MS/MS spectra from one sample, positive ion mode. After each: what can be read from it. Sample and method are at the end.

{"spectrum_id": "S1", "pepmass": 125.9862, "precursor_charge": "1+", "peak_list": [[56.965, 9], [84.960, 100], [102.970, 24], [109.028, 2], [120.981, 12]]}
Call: Likely calcium adduct ion: CaC3H4NO2+. Eluted at 1.8 min.

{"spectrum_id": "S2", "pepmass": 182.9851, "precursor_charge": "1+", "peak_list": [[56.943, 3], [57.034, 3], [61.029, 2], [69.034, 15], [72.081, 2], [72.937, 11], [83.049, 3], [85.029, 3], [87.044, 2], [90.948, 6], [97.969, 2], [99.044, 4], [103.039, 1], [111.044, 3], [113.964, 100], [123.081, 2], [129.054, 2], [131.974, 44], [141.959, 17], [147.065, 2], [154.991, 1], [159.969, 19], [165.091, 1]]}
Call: Reads as inorganic or metal-containing ion. Eluted at 1.8 min.

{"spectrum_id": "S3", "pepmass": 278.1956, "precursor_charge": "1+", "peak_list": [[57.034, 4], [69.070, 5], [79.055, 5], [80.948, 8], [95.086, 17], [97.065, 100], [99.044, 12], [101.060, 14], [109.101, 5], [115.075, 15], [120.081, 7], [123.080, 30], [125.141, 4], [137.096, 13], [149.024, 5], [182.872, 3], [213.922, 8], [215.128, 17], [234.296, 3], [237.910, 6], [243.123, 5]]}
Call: Tentative composition C13H28NO5+. Another ion of the same compound would help confirm this. Eluted at 1.8 min.
Peaks:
  57.034 C3H5O+
  69.070 C5H9+
  79.055 C6H7+ loss of C7H21NO5
  95.086 C7H11+ loss of C6H17NO5
  97.065 C6H9O+ loss of C7H19NO4
  99.044 C5H7O2+ loss of C8H21NO3
  101.060 C5H9O2+ loss of C8H19NO3
  109.101 C8H13+ loss of C5H15NO5
  115.075 C6H11O2+ loss of C7H17NO3
  120.081 C8H10N+ loss of C5H18O5
  123.080 C8H11O+ loss of C5H17NO4
  137.096 C9H13O+ loss of C4H15NO4
  215.128 C11H19O4+ loss of C2H9NO

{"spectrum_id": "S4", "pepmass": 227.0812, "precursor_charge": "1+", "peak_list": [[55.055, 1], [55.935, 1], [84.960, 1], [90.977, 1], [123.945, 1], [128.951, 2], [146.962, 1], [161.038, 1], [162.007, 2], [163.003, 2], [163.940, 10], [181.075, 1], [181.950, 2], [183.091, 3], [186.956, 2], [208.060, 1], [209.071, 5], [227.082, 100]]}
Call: Tentative composition C13H11N2O2+. This scan alone may not settle the call. Eluted at 1.7 min.

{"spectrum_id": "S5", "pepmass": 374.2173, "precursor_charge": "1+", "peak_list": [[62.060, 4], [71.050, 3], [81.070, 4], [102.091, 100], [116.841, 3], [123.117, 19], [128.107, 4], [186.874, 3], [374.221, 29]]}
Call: Tentative composition C18H32NO7+. This scan alone may not settle the call. Eluted at 1.9 min.
Peaks:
  102.091 C5H12NO+
  123.117 C9H15+
  374.221 C18H32NO7+ precursor

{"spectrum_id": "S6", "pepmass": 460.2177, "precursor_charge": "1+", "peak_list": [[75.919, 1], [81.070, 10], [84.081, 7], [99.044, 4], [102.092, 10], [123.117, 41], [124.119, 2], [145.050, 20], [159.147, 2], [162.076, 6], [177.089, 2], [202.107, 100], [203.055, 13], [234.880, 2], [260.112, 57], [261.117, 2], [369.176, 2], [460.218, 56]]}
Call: Tentative composition C21H34NO10+. Eluted at 1.8 min.
Peaks:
  81.070 C6H9+
  84.081 C5H10N+
  102.092 C5H12NO+
  123.117 C9H15+
  145.050 C6H9O4+
  162.076 C6H12NO4+
  202.107 C9H16NO4+
  203.055 C8H11O6+
  260.112 C11H18NO6+
  460.218 C21H34NO10+ precursor
Possible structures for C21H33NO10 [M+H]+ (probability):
  CC1(C)CC(OC(=O)CCC(=O)O)CC(C)(C)N1CCOC(=O)CCC(=O)OCC(=O)O (in silico) 0.11
  none of these 0.89

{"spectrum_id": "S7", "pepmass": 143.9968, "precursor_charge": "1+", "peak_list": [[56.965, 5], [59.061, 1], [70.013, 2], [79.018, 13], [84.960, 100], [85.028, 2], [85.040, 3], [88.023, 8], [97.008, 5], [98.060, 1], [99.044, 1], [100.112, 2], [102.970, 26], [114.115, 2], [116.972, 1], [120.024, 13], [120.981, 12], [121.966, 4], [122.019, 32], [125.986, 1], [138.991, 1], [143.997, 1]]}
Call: Reads as inorganic or metal-containing ion. This scan alone may not settle the call. Eluted at 1.9 min.

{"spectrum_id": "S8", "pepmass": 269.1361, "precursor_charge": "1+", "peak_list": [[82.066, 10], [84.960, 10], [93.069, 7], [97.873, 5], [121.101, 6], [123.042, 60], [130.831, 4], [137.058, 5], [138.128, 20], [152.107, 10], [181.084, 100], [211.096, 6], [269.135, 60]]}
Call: Tentative composition C12H22NaO5+. Another ion of the same compound would help confirm this. Eluted at 1.8 min.
Peaks:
  93.069 C7H9+ loss of C5H13NaO5
  121.101 C9H13+ loss of C3H9NaO5
  123.042 C5H8NaO2+ loss of C7H14O3
  137.058 C6H10NaO2+ loss of C6H12O3
  181.084 C8H14NaO3+ loss of C4H8O2
  269.135 C12H22NaO5+ precursor

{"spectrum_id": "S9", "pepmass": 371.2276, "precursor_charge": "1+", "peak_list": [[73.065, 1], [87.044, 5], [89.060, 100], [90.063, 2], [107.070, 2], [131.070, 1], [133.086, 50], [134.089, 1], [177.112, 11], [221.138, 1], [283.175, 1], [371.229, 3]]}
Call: Likely Octaethylene glycol, OCCOCCOCCOCCOCCOCCOCCOCCO (C16H34O9, [M+H]+). Likely class: Organooxygen compounds. Eluted at 1.8 min.
Peaks:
  87.044 C4H7O2+
  89.060 C4H9O2+
  133.086 C6H13O3+
  177.112 C8H17O4+ loss of C8H18O5
  371.229 C16H35O9+ precursor
Possible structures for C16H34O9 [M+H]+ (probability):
  Octaethylene glycol, OCCOCCOCCOCCOCCOCCOCCOCCO 0.74
  none of these 0.26

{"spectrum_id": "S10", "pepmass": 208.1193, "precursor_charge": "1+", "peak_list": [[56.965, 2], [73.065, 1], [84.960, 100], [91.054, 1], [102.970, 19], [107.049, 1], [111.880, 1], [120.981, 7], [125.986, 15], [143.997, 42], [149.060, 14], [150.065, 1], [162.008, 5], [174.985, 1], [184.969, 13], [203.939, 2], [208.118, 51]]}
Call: Tentative composition C8H18NO5+. This scan alone may not settle the call. Some main peaks are unassigned, so the spectrum may be mixed. Eluted at 1.7 min.

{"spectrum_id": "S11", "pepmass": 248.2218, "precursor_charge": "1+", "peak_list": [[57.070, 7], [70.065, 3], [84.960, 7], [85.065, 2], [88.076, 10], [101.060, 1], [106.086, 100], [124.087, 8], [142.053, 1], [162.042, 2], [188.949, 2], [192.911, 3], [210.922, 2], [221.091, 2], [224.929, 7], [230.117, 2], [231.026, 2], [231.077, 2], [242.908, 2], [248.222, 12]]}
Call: Ion C13H30NO3+, likely [M+H]+ of C13H29NO3; structure open. This scan alone may not settle the call. Eluted at 1.8 min.
Peaks:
  57.070 C4H9+ loss of C9H21NO3
  88.076 C4H10NO+ loss of C9H20O2
  106.086 C4H12NO2+ loss of C9H18O
  248.222 C13H30NO3+ precursor

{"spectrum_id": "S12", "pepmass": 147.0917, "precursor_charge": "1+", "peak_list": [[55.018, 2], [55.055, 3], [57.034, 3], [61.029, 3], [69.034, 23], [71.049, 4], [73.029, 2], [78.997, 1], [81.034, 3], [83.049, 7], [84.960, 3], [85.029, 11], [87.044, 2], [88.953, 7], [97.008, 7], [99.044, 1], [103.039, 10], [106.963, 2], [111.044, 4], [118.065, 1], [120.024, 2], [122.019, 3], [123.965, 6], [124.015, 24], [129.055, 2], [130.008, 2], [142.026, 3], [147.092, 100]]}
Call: Tentative composition C9H11N2+. May be an in-source fragment. Eluted at 1.7 min.

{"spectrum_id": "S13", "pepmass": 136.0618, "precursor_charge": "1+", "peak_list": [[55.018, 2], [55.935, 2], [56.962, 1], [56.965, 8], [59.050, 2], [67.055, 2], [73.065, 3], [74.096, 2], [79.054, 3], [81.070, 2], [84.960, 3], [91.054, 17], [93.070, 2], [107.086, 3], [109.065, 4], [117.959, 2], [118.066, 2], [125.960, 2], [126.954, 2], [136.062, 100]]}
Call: Tentative composition C5H6N5+. Eluted at 1.8 min.

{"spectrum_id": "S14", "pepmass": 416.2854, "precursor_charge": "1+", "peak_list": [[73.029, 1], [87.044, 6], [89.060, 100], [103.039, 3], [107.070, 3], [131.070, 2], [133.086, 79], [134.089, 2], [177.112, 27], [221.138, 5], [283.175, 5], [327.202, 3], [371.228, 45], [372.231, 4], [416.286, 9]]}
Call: Ion C18H42NO9+, likely [M+NH4]+ of C18H38O9; structure open. Likely class: Organooxygen compounds. Eluted at 1.8 min.
Peaks:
  87.044 C4H7O2+
  89.060 C4H9O2+
  133.086 C6H13O3+
  177.112 C8H17O4+
  221.138 C10H21O5+ loss of C8H21NO4
  283.175 C12H27O7+ loss of C6H15NO2
  371.228 C16H35O9+ loss of C2H7N
  416.286 C18H42NO9+ precursor
Possible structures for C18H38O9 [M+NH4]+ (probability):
  3,6,9,12,15,18,21,24-octaoxahexacosan-1-ol, CCOCCOCCOCCOCCOCCOCCOCCOCCO 0.41
  none of these 0.59

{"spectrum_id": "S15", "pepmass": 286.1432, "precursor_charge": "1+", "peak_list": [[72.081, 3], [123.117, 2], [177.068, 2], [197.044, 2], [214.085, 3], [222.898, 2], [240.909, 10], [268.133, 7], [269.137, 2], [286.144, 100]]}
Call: Neutral losses: H2O to 268.133. By mass alone: 123.117 C9H15+, 72.081 C4H10N+. Eluted at 1.8 min.

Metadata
Source given for the study: environmental samples
Acquired on: Q Exactive
Preparation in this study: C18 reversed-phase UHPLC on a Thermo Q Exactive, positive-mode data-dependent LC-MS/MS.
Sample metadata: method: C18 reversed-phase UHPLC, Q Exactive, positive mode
Study: EMP 500 Metabolomics
MassIVE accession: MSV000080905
